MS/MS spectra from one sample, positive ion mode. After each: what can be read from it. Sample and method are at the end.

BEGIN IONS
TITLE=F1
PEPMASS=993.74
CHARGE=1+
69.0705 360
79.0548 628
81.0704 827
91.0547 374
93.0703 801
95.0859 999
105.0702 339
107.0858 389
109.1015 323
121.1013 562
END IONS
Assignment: Best ion formula, uncertain: C57H102NO12+. It comes off at 8.7 min.

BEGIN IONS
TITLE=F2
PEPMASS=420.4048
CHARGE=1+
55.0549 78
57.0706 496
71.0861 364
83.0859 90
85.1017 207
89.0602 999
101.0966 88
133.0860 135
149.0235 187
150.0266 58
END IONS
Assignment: Low-mass fragments fit 133.0860 C6H13O3+, 101.0966 C6H13O+, 89.0602 C4H9O2+, 85.1017 C6H13+, 83.0859 C6H11+, 71.0861 C5H11+, 57.0706 C4H9+, 55.0549 C4H7+. Commonly read as 89.0602 (polyethylene glycol unit), though other structures fit. It comes off at 8.7 min.

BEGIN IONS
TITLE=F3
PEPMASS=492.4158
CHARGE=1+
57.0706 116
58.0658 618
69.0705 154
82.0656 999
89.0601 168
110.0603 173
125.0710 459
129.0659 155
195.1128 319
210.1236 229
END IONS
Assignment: Low-mass fragments fit 129.0659 C5H9N2O2+, 110.0603 C6H8NO+, 89.0601 C4H9O2+, 82.0656 C5H8N+, 69.0705 C5H9+, 58.0658 C3H8N+, 57.0706 C4H9+. Commonly read as 89.0601 (polyethylene glycol unit), though other structures fit. It comes off at 8.7 min.

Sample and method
Source: Euphorbiaceae
Acquired on: Q-Exactive Plus
Preparation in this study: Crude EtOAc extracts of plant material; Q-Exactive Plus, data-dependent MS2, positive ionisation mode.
Setting: New Caledonia
Extract: ethyl acetate
Method: Q-Exactive Plus, ddMS2, positive mode
Material: plant crude extract
Data set: New Caledonian Euphorbiaceae part1
